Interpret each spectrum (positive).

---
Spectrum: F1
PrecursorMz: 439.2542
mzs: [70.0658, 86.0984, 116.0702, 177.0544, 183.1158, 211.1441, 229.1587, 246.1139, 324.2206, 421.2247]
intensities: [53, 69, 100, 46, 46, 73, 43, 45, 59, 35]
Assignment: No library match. No confident formula. Fragments with one fitting formula: 116.0702 C5H10NO2+, 70.0658 C4H8N+. Retention time: 760 s.

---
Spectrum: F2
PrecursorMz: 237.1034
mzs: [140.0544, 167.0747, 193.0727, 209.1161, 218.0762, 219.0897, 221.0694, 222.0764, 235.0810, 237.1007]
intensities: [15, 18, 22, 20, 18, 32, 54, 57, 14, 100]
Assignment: Ion formula probably C15H13N2O+. The call may need more than this one scan. Retention time: 761 s.

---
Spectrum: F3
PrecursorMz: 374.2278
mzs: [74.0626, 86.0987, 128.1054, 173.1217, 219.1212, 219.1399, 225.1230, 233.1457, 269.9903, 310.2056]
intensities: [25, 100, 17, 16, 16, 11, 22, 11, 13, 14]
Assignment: Ion formula probably C17H32N3O6+. Another ion of the same compound would help confirm this. Much of the strong signal is not assigned to this ion. Retention time: 761 s.

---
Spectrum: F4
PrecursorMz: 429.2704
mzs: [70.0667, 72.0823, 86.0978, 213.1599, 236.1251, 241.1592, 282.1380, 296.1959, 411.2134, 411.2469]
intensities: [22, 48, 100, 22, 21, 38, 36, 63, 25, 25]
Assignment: Ion formula probably C20H37N4O6+. A better scan would help confirm this. Estimated probability 0.77. Retention time: 761 s.
Annotated peaks: 296.1959: C15H26N3O3+ loss of C5H11NO3; 241.1592: C17H21O+ loss of C3H16N4O5; 236.1251: C8H18N3O5+ loss of C12H19NO; 213.1599: C11H21N2O2+; 86.0978: C5H12N+

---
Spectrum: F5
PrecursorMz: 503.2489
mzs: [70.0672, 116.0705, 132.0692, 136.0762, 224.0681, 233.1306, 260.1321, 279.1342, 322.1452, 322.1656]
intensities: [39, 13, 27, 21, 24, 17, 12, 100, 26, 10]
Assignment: Ion formula probably C25H35N4O7+. Estimated probability 0.50. Retention time: 761 s.
Annotated peaks: 322.1656: C17H24NO5+ loss of C8H11N3O2; 322.1452: C20H20NO3+ loss of C5H15N3O4; 279.1342: C14H19N2O4+; 136.0762: C8H10NO+; 116.0705: C5H10NO2+

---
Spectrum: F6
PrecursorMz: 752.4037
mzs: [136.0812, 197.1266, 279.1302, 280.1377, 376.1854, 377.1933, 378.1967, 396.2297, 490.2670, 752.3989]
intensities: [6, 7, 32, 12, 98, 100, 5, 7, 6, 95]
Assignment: C39H55N6O9+; most likely C39H54N6O9 as [M+H]+. No structure assigned. Likely class: Polypeptides. The selected precursor is its M+1 isotope peak. Estimated probability 0.84. Retention time: 761 s.

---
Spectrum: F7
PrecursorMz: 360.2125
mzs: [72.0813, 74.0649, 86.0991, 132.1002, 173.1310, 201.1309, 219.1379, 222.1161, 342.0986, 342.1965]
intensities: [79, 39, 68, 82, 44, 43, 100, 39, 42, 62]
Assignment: Ion formula probably C16H30N3O6+. Retention time: 762 s.

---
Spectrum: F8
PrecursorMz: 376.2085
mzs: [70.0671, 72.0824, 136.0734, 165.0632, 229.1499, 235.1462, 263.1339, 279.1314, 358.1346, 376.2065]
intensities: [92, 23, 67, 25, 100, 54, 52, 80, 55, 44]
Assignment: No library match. No confident formula. Retention time: 762 s.

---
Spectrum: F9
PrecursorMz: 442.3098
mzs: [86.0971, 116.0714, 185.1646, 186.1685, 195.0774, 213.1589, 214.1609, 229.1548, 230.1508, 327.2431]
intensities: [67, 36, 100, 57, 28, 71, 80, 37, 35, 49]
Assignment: C22H41N4O5+; most likely C22H40N4O5 as [M+H]+. No structure assigned. The selected precursor is its M+1 isotope peak. Estimated probability 0.89. Retention time: 762 s.

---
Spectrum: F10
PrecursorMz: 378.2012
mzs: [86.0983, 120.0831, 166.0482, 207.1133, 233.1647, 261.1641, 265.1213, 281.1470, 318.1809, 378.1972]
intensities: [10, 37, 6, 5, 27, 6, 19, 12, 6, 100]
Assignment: C17H29N3NaO5+; most likely C17H29N3O5 as [M+Na]+. No structure assigned. Another ion of the same compound would help confirm this. Estimated probability 0.87. Retention time: 763 s.
Annotated peaks: 378.1972: C17H29N3NaO5+ precursor; 281.1470: C12H22N2NaO4+ loss of C5H7NO; 233.1647: C14H21N2O+ loss of C3H8NNaO4; 166.0482: C6H9NNaO3+

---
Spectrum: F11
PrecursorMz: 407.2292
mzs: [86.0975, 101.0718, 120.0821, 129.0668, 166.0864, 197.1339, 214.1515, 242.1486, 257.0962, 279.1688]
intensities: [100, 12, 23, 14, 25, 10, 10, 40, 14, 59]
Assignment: C20H31N4O5+; most likely C20H30N4O5 as [M+H]+. No structure assigned. Estimated probability 0.79. Retention time: 763 s.
Chance of each structure for C20H30N4O5 [M+H]+: Gln-Ile-Phe, CCC(C)C(NC(=O)C(N)CCC(N)=O)C(=O)NC(Cc1ccccc1)C(=O)O 13%; Gln-Leu-Phe, CC(C)CC(NC(=O)C(N)CCC(N)=O)C(=O)NC(Cc1ccccc1)C(=O)O 13%; CCC(C)C(NC(=O)C(C)NC(=O)CN)C(=O)NC(Cc1ccccc1)C(=O)O (in silico) 3%; other 71%
Annotated peaks: 279.1688: C15H23N2O3+ loss of C5H8N2O2; 242.1486: C11H20N3O3+ loss of C9H11NO2; 197.1339: C15H17+; 166.0864: C9H12NO2+; 129.0668: C5H9N2O2+; 120.0821: C8H10N+; 101.0718: C4H9N2O+; 86.0975: C5H12N+

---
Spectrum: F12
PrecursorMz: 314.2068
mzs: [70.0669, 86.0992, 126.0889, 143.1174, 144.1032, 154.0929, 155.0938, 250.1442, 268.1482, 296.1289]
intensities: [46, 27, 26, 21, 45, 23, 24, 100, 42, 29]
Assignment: Ion formula probably C15H28N3O4+. Estimated probability 0.59. Retention time: 765 s.
Annotated peaks: 250.1442: C14H20NO3+ loss of CH8N2O; 144.1032: C7H14NO2+ loss of C8H14N2O2; 143.1174: C7H15N2O+ loss of C8H13NO3

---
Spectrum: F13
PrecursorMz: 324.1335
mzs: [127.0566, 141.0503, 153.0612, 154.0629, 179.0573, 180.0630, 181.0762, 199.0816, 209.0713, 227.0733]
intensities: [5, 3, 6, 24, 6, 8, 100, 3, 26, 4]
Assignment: [M+H]+ of C18H17N3O3; a weak lead is Cc1nc(C(=O)N2CCCC2C(=O)O)cc2c1[nH]c1ccccc12 or something close to it. Estimated probability 0.51. Retention time: 765 s.
Chance of each structure for C18H17N3O3 [M+H]+: Cc1nc(C(=O)N2CCCC2C(=O)O)cc2c1[nH]c1ccccc12 44%; other 56%
Annotated peaks: 209.0713: C13H9N2O+ loss of C5H9NO2; 181.0762: C12H9N2+ loss of C6H9NO3

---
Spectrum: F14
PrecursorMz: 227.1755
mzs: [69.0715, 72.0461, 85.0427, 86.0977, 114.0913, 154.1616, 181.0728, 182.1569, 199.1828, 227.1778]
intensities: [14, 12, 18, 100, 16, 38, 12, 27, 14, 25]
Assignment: The ion is C12H23N2O2+. Another ion of the same compound would help confirm this. Retention time: 766 s.

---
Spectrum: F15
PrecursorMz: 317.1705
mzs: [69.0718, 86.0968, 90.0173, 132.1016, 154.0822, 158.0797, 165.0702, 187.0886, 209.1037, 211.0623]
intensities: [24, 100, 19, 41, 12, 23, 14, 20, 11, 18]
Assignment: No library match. No confident formula. Fragments with one fitting formula: 86.0968 C5H12N+. Retention time: 766 s.

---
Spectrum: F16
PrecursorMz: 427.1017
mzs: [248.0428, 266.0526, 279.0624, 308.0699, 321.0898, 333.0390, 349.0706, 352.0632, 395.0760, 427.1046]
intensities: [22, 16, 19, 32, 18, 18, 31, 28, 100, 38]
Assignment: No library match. No confident formula. Mass differences fit CH4O to 395.0760. Retention time: 766 s.

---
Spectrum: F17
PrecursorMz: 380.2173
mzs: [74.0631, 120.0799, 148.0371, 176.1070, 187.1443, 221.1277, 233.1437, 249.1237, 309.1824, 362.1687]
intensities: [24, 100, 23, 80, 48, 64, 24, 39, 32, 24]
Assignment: [M+H]+ of C19H29N3O5; a weak lead is Phe-Leu-Thr, CC(C)CC(NC(=O)C(N)Cc1ccccc1)C(=O)NC(C(=O)O)C(C)O or something close to it. Estimated probability 0.52. Retention time: 767 s.
Annotated peaks: 309.1824: C16H25N2O4+ loss of C3H5NO; 249.1237: C13H17N2O3+ loss of C6H13NO2; 221.1277: C12H17N2O2+ loss of C7H13NO3; 187.1443: C9H19N2O2+ loss of C10H11NO3; 176.1070: C11H14NO+; 120.0799: C8H10N+

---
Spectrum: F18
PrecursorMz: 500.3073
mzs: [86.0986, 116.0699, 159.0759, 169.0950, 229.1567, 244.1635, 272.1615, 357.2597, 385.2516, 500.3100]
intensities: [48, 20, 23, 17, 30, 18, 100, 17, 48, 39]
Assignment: C23H42N5O7+; most likely C23H41N5O7 as [M+H]+. No structure assigned. Estimated probability 0.90. Retention time: 768 s.
Annotated peaks: 500.3100: C23H42N5O7+ precursor; 272.1615: C12H22N3O4+; 159.0759: C6H11N2O3+; 116.0699: C5H10NO2+

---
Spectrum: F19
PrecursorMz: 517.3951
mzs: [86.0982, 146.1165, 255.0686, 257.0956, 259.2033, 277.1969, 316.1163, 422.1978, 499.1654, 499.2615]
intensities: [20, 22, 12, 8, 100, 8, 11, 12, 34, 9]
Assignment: The ion is C26H53N4O6+. A better scan would help confirm this. Estimated probability 0.95. Retention time: 768 s.
Annotated peaks: 277.1969: C21H25+; 259.2033: C13H27N2O3+

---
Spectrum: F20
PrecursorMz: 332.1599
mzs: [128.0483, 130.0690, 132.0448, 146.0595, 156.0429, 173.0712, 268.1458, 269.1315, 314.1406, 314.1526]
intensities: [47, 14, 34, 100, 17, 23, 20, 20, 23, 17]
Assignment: C17H22N3O4+; most likely C17H21N3O4 as [M+H]+. No structure assigned. Estimated probability 0.89. Retention time: 769 s.
Annotated peaks: 314.1526: C17H20N3O3+ loss of H2O; 268.1458: C16H18N3O+ loss of CH2O2 + H2O; 173.0712: C10H9N2O+ loss of C7H13NO3; 146.0595: C9H8NO+ loss of C8H14N2O3; 132.0448: C8H6NO+

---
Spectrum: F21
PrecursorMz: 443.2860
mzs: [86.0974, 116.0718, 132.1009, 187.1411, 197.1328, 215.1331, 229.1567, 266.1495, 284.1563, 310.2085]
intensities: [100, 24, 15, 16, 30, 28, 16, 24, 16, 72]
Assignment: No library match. No confident formula. Fragments with one fitting formula: 116.0718 C5H10NO2+, 86.0974 C5H12N+. Retention time: 769 s.

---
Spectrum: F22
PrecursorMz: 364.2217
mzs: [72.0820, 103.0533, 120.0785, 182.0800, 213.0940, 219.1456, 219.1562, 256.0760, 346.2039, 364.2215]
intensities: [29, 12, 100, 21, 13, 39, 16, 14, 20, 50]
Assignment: Ion formula probably C19H30N3O4+. Estimated probability 0.64. Retention time: 770 s.
Chance of each structure for C19H29N3O4 [M+H]+: Phe-Val-Val, CC(C)C(NC(=O)C(NC(=O)C(N)Cc1ccccc1)C(C)C)C(=O)O 30%; Val-Phe-Val, CC(C)C(N)C(=O)NC(Cc1ccccc1)C(=O)NC(C(=O)O)C(C)C 12%; other 58%
Annotated peaks: 364.2215: C19H30N3O4+ precursor; 182.0800: C9H12NO3+ loss of C10H18N2O; 103.0533: C8H7+; 72.0820: C4H10N+

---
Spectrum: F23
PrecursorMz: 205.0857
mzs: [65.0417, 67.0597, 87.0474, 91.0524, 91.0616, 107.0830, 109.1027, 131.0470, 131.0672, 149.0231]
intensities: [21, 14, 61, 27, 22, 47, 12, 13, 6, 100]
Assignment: The ion is C12H13O3+. Much of the strong signal is not assigned to this ion. Retention time: 771 s.

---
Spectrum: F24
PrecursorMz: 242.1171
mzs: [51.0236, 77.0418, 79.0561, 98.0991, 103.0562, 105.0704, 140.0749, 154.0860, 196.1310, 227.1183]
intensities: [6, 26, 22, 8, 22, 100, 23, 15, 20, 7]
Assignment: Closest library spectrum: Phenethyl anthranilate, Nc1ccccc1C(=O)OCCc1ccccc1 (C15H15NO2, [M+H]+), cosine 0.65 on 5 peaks; too weak to name it. Formula candidates: C15H16NO2+ (score 0.64, explains 31%). The first would be C15H15NO2 as [M+H]+. Under C15H16NO2+: fragments: 154.0860 C8H12NO2+, 105.0704 C8H9+, 51.0236 C4H3+. Retention time: 771 s.

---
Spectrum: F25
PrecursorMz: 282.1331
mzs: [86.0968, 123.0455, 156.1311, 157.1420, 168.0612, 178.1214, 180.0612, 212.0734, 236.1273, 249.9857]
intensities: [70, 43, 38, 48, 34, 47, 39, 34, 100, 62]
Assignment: C14H20NO5+; most likely C14H19NO5 as [M+H]+. No structure assigned. Retention time: 771 s.

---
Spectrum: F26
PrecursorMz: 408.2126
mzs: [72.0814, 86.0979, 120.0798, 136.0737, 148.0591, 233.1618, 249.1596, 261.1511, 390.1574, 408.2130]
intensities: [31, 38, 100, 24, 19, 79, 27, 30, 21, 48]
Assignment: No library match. No confident formula. Fragments with one fitting formula: 72.0814 C4H10N+. Retention time: 771 s.

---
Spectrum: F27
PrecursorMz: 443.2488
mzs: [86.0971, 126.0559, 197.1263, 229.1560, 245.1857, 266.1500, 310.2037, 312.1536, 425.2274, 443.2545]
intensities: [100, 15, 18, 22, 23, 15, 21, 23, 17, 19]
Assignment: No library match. No confident formula. Fragments with one fitting formula: 126.0559 C6H8NO2+, 86.0971 C5H12N+. Retention time: 771 s.

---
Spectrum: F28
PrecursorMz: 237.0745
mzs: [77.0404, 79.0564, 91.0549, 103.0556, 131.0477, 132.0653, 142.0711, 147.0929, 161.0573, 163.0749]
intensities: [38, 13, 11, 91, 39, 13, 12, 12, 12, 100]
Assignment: Ion formula probably C12H13O5+. Estimated probability 0.89. Retention time: 773 s.
Annotated peaks: 163.0749: C10H11O2+ loss of C2H2O3; 103.0556: C8H7+ loss of C4H6O5; 91.0549: C7H7+ loss of C5H6O5

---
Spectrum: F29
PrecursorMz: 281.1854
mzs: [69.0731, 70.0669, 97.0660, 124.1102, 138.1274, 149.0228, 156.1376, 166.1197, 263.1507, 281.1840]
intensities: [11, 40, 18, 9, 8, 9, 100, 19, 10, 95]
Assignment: C15H25N2O3+; most likely C15H24N2O3 as [M+H]+. No structure assigned. Likely class: Carboxylic acids and derivatives. Estimated probability 0.71. Retention time: 773 s.
Annotated peaks: 281.1840: C15H25N2O3+ precursor; 156.1376: C9H18NO+ loss of C6H7NO2; 149.0228: C8H5O3+ loss of C7H20N2; 138.1274: C9H16N+ loss of C6H9NO3; 97.0660: C6H9O+ loss of C9H16N2O2

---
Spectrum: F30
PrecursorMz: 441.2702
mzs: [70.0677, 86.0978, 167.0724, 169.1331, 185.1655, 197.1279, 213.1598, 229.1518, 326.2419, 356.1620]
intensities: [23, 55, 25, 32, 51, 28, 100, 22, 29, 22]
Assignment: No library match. No confident formula. Fragments with one fitting formula: 86.0978 C5H12N+. Retention time: 773 s.

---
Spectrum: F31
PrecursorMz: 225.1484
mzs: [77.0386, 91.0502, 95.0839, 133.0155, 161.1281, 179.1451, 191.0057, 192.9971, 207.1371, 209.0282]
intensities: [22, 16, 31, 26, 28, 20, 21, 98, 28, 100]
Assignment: Ion formula probably C13H21O3+. Much of the strong signal is not assigned to this ion. Retention time: 774 s.

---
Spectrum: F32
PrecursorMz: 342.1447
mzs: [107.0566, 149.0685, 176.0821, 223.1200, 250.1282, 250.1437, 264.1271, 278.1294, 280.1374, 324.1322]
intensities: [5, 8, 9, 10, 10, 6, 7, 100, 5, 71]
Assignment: Ion formula probably C18H20N3O4+. Estimated probability 0.59. Retention time: 774 s.
Annotated peaks: 324.1322: C18H18N3O3+ loss of H2O; 278.1294: C17H16N3O+ loss of CH2O2 + H2O; 176.0821: C9H10N3O+ loss of C9H10O3

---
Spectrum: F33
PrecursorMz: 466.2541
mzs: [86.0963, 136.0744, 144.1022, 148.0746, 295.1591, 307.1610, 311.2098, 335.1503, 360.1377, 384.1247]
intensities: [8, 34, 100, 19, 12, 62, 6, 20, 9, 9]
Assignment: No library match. No confident formula. Fragments with one fitting formula: 86.0963 C5H12N+. Retention time: 774 s.

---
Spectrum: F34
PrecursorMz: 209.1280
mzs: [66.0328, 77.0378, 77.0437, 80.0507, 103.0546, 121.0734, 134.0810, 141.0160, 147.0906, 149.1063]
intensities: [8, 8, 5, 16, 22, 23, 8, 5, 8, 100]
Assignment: Ion formula probably C11H17N2O2+. Estimated probability 0.78. Retention time: 775 s.
Annotated peaks: 149.1063: C9H13N2+ loss of C2H4O2; 147.0906: C9H11N2+ loss of C2H6O2; 103.0546: C8H7+ loss of C3H10N2O2; 80.0507: C5H6N+ loss of C6H11NO2; 77.0378: C6H5+ loss of C5H12N2O2; 66.0328: C4H4N+ loss of C7H13NO2

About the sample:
Source given for the study: vinegar
Mass spectrometer: Agilent 5977B,  TripleTOF5600
Material: commercial vinegar
Study: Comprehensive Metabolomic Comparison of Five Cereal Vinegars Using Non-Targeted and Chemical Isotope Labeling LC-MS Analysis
Tags: GC-MS, LC-MS
